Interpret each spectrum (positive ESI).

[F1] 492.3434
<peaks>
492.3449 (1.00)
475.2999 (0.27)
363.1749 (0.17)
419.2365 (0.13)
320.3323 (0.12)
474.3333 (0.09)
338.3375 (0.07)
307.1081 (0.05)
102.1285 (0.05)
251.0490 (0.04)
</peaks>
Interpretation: Best ion formula, uncertain: C25H51NO6P+. This scan alone may not settle the call. Eluted at 3.0 min.

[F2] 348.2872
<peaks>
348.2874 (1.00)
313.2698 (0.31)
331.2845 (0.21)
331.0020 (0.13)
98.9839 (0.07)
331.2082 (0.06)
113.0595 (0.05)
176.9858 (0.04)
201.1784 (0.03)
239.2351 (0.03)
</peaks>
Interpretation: Not annotated. Eluted at 3.0 min.

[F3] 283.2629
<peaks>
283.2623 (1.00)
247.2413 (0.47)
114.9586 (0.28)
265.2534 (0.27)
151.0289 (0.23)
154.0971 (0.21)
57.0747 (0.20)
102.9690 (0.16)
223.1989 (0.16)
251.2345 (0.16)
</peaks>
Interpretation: Ion formula C18H35O2+; adduct and structure open. Eluted at 3.0 min.

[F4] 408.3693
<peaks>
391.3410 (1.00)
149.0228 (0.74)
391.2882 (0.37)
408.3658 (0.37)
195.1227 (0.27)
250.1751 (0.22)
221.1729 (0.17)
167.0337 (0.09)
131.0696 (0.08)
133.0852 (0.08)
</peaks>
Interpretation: Best ion formula, uncertain: C22H50NO5+. Eluted at 3.1 min.

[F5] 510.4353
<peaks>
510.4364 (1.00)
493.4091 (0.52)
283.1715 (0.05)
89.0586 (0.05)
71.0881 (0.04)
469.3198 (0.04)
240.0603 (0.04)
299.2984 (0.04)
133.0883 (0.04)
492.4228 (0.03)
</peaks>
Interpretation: Ranked ion formulas (unconfirmed): C31H60NO2S+, score 0.28. Precursor loses NH3 to 493.4091. Eluted at 3.1 min.

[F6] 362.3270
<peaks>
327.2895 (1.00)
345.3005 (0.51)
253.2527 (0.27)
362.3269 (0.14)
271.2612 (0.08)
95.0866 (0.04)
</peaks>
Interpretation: Likely the lipid MG 17:0 (C20H40O4, [M+NH4]+). Estimated probability 0.83. Eluted at 3.1 min.
Fragment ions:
  362.3269 = precursor
  345.3005 = C20H41O4+ (NH3 lost)
  327.2895 = C20H39O3+ (H2O + NH3 lost)
  253.2527 = C17H33O+
  95.0866 = C7H11+

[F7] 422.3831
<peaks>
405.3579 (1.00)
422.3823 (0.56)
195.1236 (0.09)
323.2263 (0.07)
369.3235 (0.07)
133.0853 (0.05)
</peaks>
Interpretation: [M+NH4]+ of C23H48O5; a weak lead is 2-[2-[2-(2-pentadecoxyethoxy)ethoxy]ethoxy]ethanol, CCCCCCCCCCCCCCCOCCOCCOCCOCCO or something close to it. This scan alone may not settle the call. Estimated probability 0.52. Eluted at 3.1 min.
Fragment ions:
  422.3823 = precursor
  405.3579 = C23H49O5+ (NH3 lost)
  195.1236 = C8H19O5+
Structure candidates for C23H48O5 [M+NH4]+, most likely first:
  2-[2-[2-(2-pentadecoxyethoxy)ethoxy]ethoxy]ethanol, CCCCCCCCCCCCCCCOCCOCCOCCOCCO 0.52
  not listed 0.48

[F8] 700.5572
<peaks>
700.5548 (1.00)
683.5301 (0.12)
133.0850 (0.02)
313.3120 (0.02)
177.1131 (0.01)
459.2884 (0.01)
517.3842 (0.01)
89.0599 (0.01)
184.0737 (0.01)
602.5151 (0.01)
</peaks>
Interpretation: [M+NH4]+ of C36H74O11; a weak lead is CCCCCCCCCCCCCCCCOCCOCCOCCOCCOCCOCCOCCOCCOCCOCCO or something close to it. Estimated probability 0.57. Eluted at 3.2 min.
Fragment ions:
  700.5548 = precursor
  683.5301 = C36H75O11+ (NH3 lost)
  313.3120 = C20H41O2+
  177.1131 = C8H17O4+
  89.0599 = C4H9O2+
Structure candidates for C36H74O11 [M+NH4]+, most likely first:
  CCCCCCCCCCCCCCCCOCCOCCOCCOCCOCCOCCOCCOCCOCCOCCO 0.57
  not listed 0.43

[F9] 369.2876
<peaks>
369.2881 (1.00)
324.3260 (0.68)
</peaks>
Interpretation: Best ion formula, uncertain: C20H43NaO2P+. This ion alone may not settle the call. Eluted at 3.2 min.

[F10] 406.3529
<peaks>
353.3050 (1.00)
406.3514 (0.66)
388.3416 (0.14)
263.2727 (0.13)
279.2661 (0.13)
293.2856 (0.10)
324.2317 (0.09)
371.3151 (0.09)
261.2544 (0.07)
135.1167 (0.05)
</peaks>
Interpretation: Ranked ion formulas (unconfirmed): C22H48NO5+, score 0.92. The first would be C22H47NO5 as [M+H]+. Under C22H48NO5+: fragments: 388.3416 C22H46NO4+, 371.3151 C22H43O4+, 353.3050 C22H41O3+, 293.2856 C20H37O+, 263.2727 C19H35+, 135.1167 C10H15+. Precursor loses H2O to 388.3416. Eluted at 3.3 min.

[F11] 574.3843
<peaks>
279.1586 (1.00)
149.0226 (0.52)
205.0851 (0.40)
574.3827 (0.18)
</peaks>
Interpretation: Likely formula C28H58NO7P ([M+Na]+, ion C28H58NNaO7P+). This scan alone may not settle the call. Estimated probability 0.71. Eluted at 3.3 min.
Fragment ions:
  574.3827 = precursor
  205.0851 = C12H13O3+
  149.0226 = C8H5O3+

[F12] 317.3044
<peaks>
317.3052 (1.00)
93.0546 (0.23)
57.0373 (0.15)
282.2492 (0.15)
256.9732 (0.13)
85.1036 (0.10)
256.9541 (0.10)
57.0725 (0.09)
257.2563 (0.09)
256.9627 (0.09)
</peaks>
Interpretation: Likely the lipid MG O-16:0 (C19H40O3, [M+H]+). Eluted at 3.3 min.

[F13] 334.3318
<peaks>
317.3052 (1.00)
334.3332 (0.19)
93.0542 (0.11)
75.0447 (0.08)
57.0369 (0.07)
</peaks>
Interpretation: Tentatively the lipid MG O-16:0 (C19H40O3, [M+NH4]+). Estimated probability 0.68. Eluted at 3.3 min.
Fragment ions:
  334.3332 = precursor
  317.3052 = C19H41O3+ (NH3 lost)
  93.0542 = C3H9O3+
  75.0447 = C3H7O2+

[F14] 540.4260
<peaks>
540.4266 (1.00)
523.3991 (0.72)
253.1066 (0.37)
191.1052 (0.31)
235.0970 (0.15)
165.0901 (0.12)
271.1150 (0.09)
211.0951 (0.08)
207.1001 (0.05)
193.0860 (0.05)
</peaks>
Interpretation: Best ion formula, uncertain: C31H58NO6+. Estimated probability 0.69. Eluted at 3.3 min.
Fragment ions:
  540.4266 = precursor
  523.3991 = C31H55O6+ (NH3 lost)
  253.1066 = C13H17O5+
  235.0970 = C13H15O4+
  193.0860 = C11H13O3+
  165.0901 = C10H13O2+

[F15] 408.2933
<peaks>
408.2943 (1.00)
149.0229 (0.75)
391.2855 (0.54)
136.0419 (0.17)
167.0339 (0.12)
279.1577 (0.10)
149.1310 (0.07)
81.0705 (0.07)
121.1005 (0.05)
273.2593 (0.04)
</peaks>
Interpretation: Best ion formula, uncertain: C24H42NO2S+. This scan alone may not settle the call. Some main peaks are unassigned, so the spectrum may be mixed. Eluted at 3.4 min.

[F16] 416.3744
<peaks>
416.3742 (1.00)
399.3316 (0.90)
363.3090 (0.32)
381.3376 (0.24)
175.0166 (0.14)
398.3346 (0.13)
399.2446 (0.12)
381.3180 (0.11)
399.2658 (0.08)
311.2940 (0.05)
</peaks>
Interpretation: Ion formula C24H50NO4+; adduct and structure open. This scan alone may not settle the call. Eluted at 3.4 min.

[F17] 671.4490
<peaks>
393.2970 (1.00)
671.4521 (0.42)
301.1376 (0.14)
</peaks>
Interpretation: Best ion formula, uncertain: C38H64NaO8+. Estimated probability 0.69. Eluted at 3.4 min.
Fragment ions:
  671.4521 = precursor
  393.2970 = C22H42NaO4+

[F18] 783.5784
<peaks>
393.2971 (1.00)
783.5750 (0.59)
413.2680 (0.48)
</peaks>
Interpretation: Likely formula C46H80O8 ([M+Na]+, ion C46H80NaO8+). Estimated probability 0.83. Eluted at 3.4 min.
Fragment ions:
  783.5750 = precursor
  393.2971 = C22H42NaO4+

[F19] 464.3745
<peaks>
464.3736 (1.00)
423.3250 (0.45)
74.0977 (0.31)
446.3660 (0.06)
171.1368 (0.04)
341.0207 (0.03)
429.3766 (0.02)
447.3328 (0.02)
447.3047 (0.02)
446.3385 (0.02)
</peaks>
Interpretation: Best ion formula, uncertain: C28H50NO4+. This scan alone may not settle the call. Eluted at 3.4 min.

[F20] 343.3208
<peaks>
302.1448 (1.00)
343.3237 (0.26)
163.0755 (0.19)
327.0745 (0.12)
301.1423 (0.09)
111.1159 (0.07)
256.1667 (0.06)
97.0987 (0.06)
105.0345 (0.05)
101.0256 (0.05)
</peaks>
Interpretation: Ion formula C21H43O3+; adduct and structure open. This scan alone may not settle the call. Some main peaks are unassigned, so the spectrum may be mixed. Eluted at 3.5 min.

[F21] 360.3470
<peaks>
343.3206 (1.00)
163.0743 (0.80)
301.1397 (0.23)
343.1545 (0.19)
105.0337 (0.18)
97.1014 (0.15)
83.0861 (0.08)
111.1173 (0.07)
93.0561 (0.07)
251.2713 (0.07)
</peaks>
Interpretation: Best ion formula, uncertain: C21H46NO3+. This ion alone may not settle the call. Eluted at 3.5 min.

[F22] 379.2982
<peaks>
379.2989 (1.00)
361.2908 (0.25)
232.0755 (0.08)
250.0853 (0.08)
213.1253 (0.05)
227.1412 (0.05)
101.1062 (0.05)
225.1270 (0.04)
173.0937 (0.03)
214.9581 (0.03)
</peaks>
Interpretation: Unknown. Eluted at 3.5 min.

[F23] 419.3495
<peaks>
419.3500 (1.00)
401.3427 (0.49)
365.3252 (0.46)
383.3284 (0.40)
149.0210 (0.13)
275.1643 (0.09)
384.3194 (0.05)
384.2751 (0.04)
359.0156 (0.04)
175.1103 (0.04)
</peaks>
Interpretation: Best ion formula, uncertain: C27H47O3+. This scan alone may not settle the call. Eluted at 3.6 min.

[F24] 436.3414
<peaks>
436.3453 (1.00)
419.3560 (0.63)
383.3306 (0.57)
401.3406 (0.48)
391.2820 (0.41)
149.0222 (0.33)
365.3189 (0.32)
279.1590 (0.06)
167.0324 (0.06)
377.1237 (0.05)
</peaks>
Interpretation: Ion formula C26H46NO4+; adduct and structure open. This scan alone may not settle the call. Some main peaks are unassigned, so the spectrum may be mixed. Eluted at 3.6 min.

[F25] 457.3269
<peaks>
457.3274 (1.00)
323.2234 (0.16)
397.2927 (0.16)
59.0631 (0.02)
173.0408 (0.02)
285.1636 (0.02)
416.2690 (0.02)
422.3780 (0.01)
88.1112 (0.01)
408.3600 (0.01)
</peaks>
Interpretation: Best ion formula, uncertain: C27H46NaO4+. This ion alone may not settle the call. Eluted at 3.6 min.

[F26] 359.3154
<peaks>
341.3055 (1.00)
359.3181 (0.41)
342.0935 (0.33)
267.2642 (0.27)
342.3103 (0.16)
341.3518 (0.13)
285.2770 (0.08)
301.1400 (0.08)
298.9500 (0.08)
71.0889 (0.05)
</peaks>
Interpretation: Tentatively the lipid MG 18:0 (C21H42O4, [M+H]+). This scan alone may not settle the call. Estimated probability 0.67. Eluted at 3.6 min.
Fragment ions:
  359.3181 = precursor
  341.3055 = C21H41O3+ (H2O lost)

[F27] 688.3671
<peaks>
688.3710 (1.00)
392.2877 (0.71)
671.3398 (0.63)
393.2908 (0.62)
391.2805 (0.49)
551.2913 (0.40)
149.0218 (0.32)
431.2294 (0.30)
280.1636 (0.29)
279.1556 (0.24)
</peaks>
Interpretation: Precursor loses NH3 to 671.3398. Eluted at 3.7 min.

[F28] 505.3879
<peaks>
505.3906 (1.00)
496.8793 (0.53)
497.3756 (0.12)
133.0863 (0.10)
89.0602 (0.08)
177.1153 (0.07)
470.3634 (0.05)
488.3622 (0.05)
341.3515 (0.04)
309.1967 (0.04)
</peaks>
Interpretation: Low-mass fragments fit 133.0863 C6H13O3+, 89.0602 C4H9O2+. Possible markers: 133.0863 (polyethylene glycol unit), 89.0602 (polyethylene glycol unit). Eluted at 3.7 min.

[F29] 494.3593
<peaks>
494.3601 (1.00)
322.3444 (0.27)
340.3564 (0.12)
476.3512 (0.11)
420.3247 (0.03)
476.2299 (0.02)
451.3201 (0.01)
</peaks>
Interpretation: Ion formula C25H53NO6P+; adduct and structure open. Eluted at 3.8 min.

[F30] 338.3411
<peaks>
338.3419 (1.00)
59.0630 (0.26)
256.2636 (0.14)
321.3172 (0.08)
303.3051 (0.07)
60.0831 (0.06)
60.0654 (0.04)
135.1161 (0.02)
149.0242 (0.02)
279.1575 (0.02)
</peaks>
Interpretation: Ion formula C22H44NO+; adduct and structure open. Eluted at 3.8 min.

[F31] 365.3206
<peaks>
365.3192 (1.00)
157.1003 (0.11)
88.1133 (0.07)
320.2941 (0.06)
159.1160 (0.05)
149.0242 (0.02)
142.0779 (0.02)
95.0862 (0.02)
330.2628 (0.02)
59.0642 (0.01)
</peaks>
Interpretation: Best ion formula, uncertain: C27H41+. This ion alone may not settle the call. Eluted at 3.8 min.

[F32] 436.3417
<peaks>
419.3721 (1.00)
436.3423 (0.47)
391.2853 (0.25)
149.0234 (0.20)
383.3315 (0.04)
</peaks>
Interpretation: Best ion formula, uncertain: C26H46NO4+. This ion alone may not settle the call. Eluted at 3.9 min.

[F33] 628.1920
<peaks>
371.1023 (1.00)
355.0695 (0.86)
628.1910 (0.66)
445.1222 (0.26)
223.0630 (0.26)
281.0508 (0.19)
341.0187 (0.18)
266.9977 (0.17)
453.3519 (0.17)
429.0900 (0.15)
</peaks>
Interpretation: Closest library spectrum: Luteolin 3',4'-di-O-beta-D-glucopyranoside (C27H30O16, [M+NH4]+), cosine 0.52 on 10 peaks; too weak to name it. Eluted at 3.9 min.

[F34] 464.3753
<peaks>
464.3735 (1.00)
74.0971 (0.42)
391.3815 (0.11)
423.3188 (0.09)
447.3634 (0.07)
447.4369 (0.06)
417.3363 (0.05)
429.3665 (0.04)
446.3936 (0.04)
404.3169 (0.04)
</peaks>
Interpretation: Best ion formula, uncertain: C28H50NO4+. Estimated probability 0.66. Eluted at 3.9 min.
Fragment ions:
  464.3735 = precursor
  417.3363 = C27H45O3+ (CH5NO lost)
  404.3169 = C25H42NO3+ (C3H8O lost)
  74.0971 = C4H12N+

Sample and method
Organism: Mus musculus
Study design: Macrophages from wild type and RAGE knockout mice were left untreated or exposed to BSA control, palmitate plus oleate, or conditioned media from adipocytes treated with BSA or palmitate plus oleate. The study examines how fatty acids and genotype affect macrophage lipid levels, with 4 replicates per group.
Run details: treatment: BSA (control); method: QTOF positive mode; genotype: wild type; material: macrophages
Dataset: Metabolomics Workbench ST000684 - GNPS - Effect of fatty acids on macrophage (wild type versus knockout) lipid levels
